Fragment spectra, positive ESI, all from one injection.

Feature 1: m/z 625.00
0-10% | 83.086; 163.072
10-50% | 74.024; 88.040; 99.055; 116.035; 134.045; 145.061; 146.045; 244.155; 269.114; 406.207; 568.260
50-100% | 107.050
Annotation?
Reads as inorganic or metal-containing ion. A better scan would help confirm this. Retention 2.2 min.

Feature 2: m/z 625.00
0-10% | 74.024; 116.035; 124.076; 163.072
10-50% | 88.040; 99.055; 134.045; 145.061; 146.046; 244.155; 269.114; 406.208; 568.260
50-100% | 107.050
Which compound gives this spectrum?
Reads as inorganic or metal-containing ion. A better scan would help confirm this. Retention 2.3 min.

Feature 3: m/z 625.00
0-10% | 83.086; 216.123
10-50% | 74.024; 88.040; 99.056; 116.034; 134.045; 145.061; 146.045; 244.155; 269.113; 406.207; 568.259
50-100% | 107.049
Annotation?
Reads as inorganic or metal-containing ion. A better scan would help confirm this. Retention 2.2 min.

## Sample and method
Source given for the study: cover crops
Preparation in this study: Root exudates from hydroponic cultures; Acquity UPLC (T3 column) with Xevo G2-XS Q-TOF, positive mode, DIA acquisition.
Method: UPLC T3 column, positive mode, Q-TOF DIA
Setting: hydroponic
Material: root exudate
Dataset: CoverCrop RootExudates LCMS/MS DIA
Keywords: cover crops, root exudates
